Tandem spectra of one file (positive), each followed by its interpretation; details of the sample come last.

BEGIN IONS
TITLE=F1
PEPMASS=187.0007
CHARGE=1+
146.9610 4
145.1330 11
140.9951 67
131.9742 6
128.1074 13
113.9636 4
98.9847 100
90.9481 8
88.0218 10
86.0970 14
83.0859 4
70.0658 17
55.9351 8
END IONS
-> Losses from the precursor: CH2O2 to 140.9951. RT 1.9 min.

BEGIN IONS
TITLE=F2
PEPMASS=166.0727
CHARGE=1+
166.0726 100 C6H8N5O+ precursor
149.0461 28 C6H5N4O+ loss of NH3
149.0256 3
142.0615 7
139.0621 4 C5H7N4O+ loss of HCN
137.0463 4 C5H5N4O+ loss of CH3N
125.0349 20
124.0513 15 C5H6N3O+ loss of CH2N2
121.0511 16 C5H5N4+ loss of CH3NO
120.0813 3
118.0866 16
107.0243 6 C5H3N2O+ loss of CH5N3
102.0550 5
96.0563 15 C4H6N3+ loss of C2H2N2O
90.8878 3
81.0455 5 C4H5N2+ loss of C2H3N3O
75.0270 9
74.0610 3
74.0244 35
69.0455 4 C3H5N2+ loss of C3H3N3O
56.0503 14 C3H6N+
54.0389 3
END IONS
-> Likely formula C6H7N5O ([M+H]+, ion C6H8N5O+). RT 1.1 min.
Structure candidates for C6H7N5O [M+H]+, most likely first: 2-amino-7,8-dihydro-3H-pteridin-4-one, Nc1nc2c(c(=O)[nH]1)N=CCN2 (8%) | Nc1nc(=O)c2[nH]cc(N)c2[nH]1 (in silico) (5%) | 1,6-diamino-5H-imidazo[4,5-c]pyridin-4-one, Nc1cc2c(ncn2N)c(=O)[nH]1 (4%) | none of these (83%)

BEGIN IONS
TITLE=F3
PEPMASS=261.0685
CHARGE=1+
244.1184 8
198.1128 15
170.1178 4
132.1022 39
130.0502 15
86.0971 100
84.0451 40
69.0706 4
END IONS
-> By mass alone: 130.0502 C5H8NO3+, 84.0451 C4H6NO+. Possible markers: 84.0451 (glutamate or glutamine fragment). RT 2.1 min.

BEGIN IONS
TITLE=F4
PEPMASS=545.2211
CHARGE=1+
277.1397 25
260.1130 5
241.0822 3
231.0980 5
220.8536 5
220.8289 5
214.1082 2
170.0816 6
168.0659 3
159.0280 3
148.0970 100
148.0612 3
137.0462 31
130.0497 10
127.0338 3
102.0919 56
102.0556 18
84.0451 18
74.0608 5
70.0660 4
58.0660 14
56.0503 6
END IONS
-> By mass alone: 170.0816 C8H12NO3+, 148.0970 C6H14NO3+, 137.0462 C5H5N4O+, 102.0919 C5H12NO+, 102.0556 C4H8NO2+. Tentative formulas, best first: C21H33N6O11+ (68% of fragment height). RT 1.3 min.

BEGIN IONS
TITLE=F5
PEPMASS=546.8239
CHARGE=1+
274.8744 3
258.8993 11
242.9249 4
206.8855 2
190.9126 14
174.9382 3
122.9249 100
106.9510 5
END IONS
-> Likely inorganic or metal-containing ion. RT 0.9 min.

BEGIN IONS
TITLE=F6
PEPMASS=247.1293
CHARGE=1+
247.1291 5 C10H19N2O5+ precursor
230.1026 12 C10H16NO5+ loss of NH3
184.0971 24 C9H14NO3+ loss of CH5NO2
156.1022 6 C8H14NO2+ loss of C2H5NO3
130.0502 16 C5H8NO3+ (*C(=O)CCC(N)C(=O)O)
118.0867 50 C5H12NO2+ (*NC(C(=O)O)C(C)C)
84.0450 49 C4H6NO+
72.0815 100 C4H10N+ valine immonium
55.0550 3
END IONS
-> Likely gamma-glutamylvaline, CC(C)C(NC(=O)CCC(N)C(=O)O)C(=O)O (C10H18N2O5, [M+H]+). Class: Carboxylic acids and derivatives. RT 1.6 min.
Structure candidates for C10H18N2O5 [M+H]+, most likely first: gamma-glutamylvaline, CC(C)C(NC(=O)CCC(N)C(=O)O)C(=O)O (71%) | 2-amino-5-[[(1S)-1-carboxybutyl]amino]-5-oxopentanoic acid, CCCC(NC(=O)CCC(N)C(=O)O)C(=O)O (4%) | none of these (25%)

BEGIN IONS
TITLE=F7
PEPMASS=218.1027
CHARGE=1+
212.9511 5
200.0930 8 C9H14NO4+ loss of H2O
194.9432 15
188.8035 4
172.0972 22 C8H14NO3+ loss of CH2O2
154.0863 42 C8H12NO2+ loss of CH2O2 + H2O
118.0868 18 C5H12NO2+ (*NC(C(=O)O)C(C)C)
101.0591 4 C5H9O2+ (*C(C(=O)O)C(C)C)
101.0239 40 C4H5O3+ (*C(=O)CCC(=O)O)
100.0399 19 C4H6NO2+
73.0292 8 C3H5O2+
72.0815 100 C4H10N+ valine immonium
55.0550 5 C4H7+
END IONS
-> Likely 2-(3-carboxypropanoylamino)-3-methylbutanoic acid, CC(C)C(NC(=O)CCC(=O)O)C(=O)O (C9H15NO5, [M+H]+). Class: Carboxylic acids and derivatives. RT 3.0 min.
Structure candidates for C9H15NO5 [M+H]+, most likely first: 2-(3-carboxypropanoylamino)-3-methylbutanoic acid, CC(C)C(NC(=O)CCC(=O)O)C(=O)O (72%) | none of these (28%)

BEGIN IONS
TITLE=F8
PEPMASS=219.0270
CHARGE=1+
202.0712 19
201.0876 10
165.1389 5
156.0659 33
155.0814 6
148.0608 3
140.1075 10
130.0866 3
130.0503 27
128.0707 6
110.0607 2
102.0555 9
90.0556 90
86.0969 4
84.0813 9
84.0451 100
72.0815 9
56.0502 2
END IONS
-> Ion formula probably C4H12O8P+. This ion alone may not settle the call. Much of the strong signal is not assigned to this ion. RT 1.0 min.

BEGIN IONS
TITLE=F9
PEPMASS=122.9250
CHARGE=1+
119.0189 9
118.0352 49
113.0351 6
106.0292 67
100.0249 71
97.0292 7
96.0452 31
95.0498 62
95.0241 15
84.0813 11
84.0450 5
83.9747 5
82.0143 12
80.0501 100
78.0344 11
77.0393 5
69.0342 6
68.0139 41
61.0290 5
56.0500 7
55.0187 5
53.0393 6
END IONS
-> Unknown. RT 1.0 min.

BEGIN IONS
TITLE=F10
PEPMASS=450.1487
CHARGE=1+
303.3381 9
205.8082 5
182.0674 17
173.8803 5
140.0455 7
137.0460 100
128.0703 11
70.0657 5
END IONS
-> By mass alone: 140.0455 C5H6N3O2+, 137.0460 C5H5N4O+. RT 1.3 min.

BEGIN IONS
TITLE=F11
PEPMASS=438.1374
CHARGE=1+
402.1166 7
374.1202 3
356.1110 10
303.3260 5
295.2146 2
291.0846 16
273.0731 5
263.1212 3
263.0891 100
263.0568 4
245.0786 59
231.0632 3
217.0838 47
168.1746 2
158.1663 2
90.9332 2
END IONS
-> Tentative formulas, best first: C16H28N3O7S2+ (84% of fragment height). RT 1.3 min.

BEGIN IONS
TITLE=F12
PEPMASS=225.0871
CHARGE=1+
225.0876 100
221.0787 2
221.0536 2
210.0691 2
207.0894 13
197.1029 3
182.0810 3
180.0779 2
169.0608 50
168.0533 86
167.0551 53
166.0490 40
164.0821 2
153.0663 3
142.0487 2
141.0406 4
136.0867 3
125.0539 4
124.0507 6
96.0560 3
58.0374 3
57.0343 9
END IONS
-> By mass alone: 169.0608 C7H9N2O3+. RT 3.0 min.

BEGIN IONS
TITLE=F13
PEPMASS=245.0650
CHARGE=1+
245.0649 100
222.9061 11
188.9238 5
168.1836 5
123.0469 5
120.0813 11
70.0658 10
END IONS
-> The ion is C9H10N4NaO3+. This ion alone may not settle the call. RT 2.8 min.

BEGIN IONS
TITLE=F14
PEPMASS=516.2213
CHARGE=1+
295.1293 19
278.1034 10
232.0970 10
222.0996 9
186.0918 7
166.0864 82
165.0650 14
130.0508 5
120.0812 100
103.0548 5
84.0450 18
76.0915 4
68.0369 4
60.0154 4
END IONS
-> By mass alone: 120.0812 C8H10N+, 84.0450 C4H6NO+. Possible markers: 120.0812 (phenylalanine immonium), 84.0450 (glutamate or glutamine fragment). RT 3.3 min.

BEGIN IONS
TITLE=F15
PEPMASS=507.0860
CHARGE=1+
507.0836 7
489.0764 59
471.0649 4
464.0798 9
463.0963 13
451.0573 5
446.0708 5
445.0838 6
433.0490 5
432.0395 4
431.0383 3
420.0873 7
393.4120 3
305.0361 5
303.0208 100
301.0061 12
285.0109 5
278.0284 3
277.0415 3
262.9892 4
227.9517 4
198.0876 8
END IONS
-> Losses from the precursor: H2O to 489.0764, CO2 to 463.0963. Tentative formulas, best first: C19H23BrF3N4O4+ (93% of fragment height). RT 2.9 min.

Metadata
Organism or sample type: Synechococcus elongatus
MS platform: Q Exactive HF
Genotype: cutA knockout
Extract: 20% methanol
Treatment: CutA protein flow injection
Study: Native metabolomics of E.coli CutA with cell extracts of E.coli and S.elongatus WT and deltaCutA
